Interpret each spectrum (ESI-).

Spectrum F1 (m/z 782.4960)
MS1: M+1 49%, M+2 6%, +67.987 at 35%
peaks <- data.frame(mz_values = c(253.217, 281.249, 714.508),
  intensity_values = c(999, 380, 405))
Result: Tentative composition C40H74NNaO10P-. This ion alone may not settle the call. Estimated probability 0.53. RT = 9.7 min Collision energy 35.
Peak formulas, by exact mass: 253.217 = C16H29O2-; 281.249 = C18H33O2-; 714.508 = C39H73NO8P-

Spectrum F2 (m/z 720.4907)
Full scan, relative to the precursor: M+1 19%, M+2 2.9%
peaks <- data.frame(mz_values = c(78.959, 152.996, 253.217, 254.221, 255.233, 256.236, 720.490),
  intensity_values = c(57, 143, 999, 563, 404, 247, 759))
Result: Tentative composition C38H72O10P-. RT = 9.7 min Collision energy 35.

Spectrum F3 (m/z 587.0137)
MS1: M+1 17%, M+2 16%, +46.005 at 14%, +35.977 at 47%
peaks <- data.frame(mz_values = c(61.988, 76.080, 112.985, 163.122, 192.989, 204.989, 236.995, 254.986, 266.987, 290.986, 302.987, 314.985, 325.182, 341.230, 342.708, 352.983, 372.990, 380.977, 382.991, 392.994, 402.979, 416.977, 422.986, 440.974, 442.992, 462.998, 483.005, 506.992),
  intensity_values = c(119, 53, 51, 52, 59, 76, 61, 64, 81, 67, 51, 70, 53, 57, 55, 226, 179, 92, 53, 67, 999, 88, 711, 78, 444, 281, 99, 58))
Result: Likely inorganic or metal-containing ion. Estimated probability 0.80. RT = 9.7 min Collision energy 35.

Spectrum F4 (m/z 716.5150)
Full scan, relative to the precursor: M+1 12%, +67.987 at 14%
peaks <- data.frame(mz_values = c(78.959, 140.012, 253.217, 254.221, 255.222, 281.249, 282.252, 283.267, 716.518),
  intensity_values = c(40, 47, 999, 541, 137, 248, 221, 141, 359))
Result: Likely the lipid PE 34:2 (C39H74NO8P, [M-H]-). The selected precursor is its M+2 isotope peak. Estimated probability 0.74. RT = 9.7 min Collision energy 35.

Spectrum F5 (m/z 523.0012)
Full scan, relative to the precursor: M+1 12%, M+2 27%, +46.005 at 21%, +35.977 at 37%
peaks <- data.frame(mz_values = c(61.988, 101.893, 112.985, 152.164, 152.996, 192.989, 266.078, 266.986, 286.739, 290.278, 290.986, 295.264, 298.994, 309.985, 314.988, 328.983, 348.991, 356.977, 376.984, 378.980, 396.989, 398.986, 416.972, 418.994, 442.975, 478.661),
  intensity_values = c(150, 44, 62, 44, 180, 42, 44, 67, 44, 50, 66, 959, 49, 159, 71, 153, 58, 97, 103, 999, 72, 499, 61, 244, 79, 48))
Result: Likely inorganic or metal-containing ion. Estimated probability 0.80. RT = 9.7 min Collision energy 35.

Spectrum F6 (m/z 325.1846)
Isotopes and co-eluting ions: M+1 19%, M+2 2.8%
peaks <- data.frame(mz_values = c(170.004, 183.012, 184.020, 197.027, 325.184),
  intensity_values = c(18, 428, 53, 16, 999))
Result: [M-H]- of C18H30O3S; a weak lead is 4-dodecan-6-ylbenzenesulfonic acid, CCCCCCC(CCCCC)c1ccc(S(=O)(=O)O)cc1 or something close to it. Class: Benzene and substituted derivatives. Estimated probability 0.52. RT = 9.7 min Collision energy 35.
Peak formulas, by exact mass: 183.012 = C8H7O3S-; 184.020 = C8H8O3S-•; 325.184 = C18H29O3S- (precursor)
Possible structures for C18H30O3S [M-H]- (probability): 4-dodecan-3-ylbenzenesulfonic acid, CCCCCCCCCC(CC)c1ccc(S(=O)(=O)O)cc1: 30%; 4-dodecan-2-ylbenzenesulfonic acid, CCCCCCCCCCC(C)c1ccc(S(=O)(=O)O)cc1: 9%; 4-dodecan-6-ylbenzenesulfonic acid, CCCCCCC(CCCCC)c1ccc(S(=O)(=O)O)cc1: 3%; 4-(4,6,8-trimethylnonan-3-yl)benzenesulfonic acid, CCC(c1ccc(S(=O)(=O)O)cc1)C(C)CC(C)CC(C)C: 3%; other: 55%

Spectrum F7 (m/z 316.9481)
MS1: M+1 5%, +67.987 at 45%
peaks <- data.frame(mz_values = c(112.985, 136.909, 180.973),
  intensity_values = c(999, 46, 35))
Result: Likely inorganic or metal-containing ion. Estimated probability 0.80. RT = 9.7 min Collision energy 35.

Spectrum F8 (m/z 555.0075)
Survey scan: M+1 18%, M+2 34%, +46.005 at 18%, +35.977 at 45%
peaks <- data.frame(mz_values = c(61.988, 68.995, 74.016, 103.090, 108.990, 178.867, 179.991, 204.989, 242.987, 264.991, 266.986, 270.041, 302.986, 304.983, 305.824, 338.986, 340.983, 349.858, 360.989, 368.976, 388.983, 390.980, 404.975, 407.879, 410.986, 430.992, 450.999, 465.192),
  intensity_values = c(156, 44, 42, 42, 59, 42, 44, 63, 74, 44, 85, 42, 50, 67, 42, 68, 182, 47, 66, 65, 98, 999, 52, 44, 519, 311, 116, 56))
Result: Likely inorganic or metal-containing ion. Estimated probability 0.80. RT = 9.7 min Collision energy 35.

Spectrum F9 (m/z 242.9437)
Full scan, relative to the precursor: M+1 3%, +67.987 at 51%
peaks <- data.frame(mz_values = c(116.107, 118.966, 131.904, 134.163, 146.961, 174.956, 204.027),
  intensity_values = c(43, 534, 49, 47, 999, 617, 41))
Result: Likely inorganic or metal-containing ion. Estimated probability 0.80. RT = 9.7 min Collision energy 35.

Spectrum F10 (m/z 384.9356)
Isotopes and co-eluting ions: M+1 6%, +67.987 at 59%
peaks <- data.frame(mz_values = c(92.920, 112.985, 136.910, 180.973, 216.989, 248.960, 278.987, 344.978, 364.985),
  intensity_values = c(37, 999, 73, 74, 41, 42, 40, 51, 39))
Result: Probably not a sample metabolite as such: salt cluster ion, C6O6F9Na2-. Estimated probability 0.96. RT = 9.7 min Collision energy 35.

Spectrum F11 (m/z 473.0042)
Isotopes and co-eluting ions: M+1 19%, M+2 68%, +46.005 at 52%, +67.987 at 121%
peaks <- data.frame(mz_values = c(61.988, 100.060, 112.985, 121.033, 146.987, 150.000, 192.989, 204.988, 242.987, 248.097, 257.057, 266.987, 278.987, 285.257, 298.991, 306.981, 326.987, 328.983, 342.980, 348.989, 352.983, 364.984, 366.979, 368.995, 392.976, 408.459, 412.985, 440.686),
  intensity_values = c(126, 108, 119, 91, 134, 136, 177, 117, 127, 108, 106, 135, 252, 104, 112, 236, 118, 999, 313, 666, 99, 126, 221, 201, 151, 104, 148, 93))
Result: Likely inorganic or metal-containing ion. Estimated probability 0.80. RT = 9.7 min Collision energy 35.

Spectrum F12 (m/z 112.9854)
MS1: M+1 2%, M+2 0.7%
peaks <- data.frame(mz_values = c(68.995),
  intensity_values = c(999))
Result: [M-H]- of C2HF3O2, probably Trifluoroacetic acid, O=C(O)C(F)(F)F. Class: Carboxylic acids and derivatives. Estimated probability 0.81. RT = 9.7 min Collision energy 35.
Peak formulas, by exact mass: 68.995 = CF3-
Possible structures for C2HF3O2 [M-H]- (probability): Trifluoroacetic acid, O=C(O)C(F)(F)F: 81%; other: 19%

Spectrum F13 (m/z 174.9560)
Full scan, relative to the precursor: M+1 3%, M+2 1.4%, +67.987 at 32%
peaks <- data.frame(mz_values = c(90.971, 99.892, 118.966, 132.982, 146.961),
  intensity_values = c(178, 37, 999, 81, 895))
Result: Probably not a sample metabolite as such: calcium adduct ion, CaC3H3O6-. Estimated probability 0.89. RT = 9.7 min Collision energy 35.

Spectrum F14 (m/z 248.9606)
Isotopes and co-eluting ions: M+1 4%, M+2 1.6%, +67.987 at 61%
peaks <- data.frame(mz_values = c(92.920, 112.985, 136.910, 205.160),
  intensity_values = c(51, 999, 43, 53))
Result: Likely inorganic or metal-containing ion. This scan alone may not settle the call. Estimated probability 0.78. RT = 9.7 min Collision energy 35.

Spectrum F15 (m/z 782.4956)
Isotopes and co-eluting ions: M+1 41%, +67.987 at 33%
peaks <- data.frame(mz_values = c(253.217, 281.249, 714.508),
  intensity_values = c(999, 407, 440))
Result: Likely the lipid PE 34:2 (C39H74NO8P, [M-H+HCOONa]-). This ion alone may not settle the call. Estimated probability 0.74. RT = 9.7 min Collision energy 35.
Peak formulas, by exact mass: 253.217 = C16H29O2-; 281.249 = C18H33O2-; 714.508 = C39H73NO8P-

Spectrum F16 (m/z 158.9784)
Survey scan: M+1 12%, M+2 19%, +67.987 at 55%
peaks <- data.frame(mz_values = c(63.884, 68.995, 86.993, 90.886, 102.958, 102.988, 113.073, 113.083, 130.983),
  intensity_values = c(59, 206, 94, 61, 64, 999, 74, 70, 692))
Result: Probably not a sample metabolite as such: magnesium adduct ion, MgC3H3O6-. Estimated probability 0.86. RT = 9.8 min Collision energy 35.

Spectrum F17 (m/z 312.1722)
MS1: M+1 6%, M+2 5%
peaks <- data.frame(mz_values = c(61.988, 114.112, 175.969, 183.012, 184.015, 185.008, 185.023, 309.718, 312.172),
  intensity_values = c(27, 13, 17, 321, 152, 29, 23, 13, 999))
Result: Likely formula C17H28O3S ([M-H]-, ion C17H27O3S-). Class: Benzene and substituted derivatives. The selected precursor is its M+1 isotope peak. Estimated probability 0.93. RT = 9.8 min Collision energy 35.

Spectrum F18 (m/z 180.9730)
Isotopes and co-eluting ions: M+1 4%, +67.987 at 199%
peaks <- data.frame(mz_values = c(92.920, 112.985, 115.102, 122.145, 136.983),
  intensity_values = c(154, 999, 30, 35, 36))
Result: [M-H+HCOONa]- of C2HF3O2, probably Trifluoroacetic acid, O=C(O)C(F)(F)F. This ion alone may not settle the call. Estimated probability 0.72. RT = 9.8 min Collision energy 35.
Peak formulas, by exact mass: 112.985 = C2F3O2-

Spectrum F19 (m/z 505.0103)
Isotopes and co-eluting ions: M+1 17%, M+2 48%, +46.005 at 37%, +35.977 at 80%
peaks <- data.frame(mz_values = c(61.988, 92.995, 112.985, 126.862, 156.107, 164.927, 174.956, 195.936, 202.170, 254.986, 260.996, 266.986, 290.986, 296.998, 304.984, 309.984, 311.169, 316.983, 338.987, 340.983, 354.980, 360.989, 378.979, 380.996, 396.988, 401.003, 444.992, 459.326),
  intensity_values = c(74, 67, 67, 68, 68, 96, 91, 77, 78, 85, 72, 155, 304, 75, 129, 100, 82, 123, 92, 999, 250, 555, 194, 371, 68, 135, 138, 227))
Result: Likely inorganic or metal-containing ion. Estimated probability 0.80. RT = 9.8 min Collision energy 35.

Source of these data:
Organism: Vibrio cholerae
MS platform: Thermo Fusion Orbitrap
Strain: N16961 background
Method: rp neg
Genotype: wild type
Material: bacterial cells
Run details: sample source: Bacterial origin
Project: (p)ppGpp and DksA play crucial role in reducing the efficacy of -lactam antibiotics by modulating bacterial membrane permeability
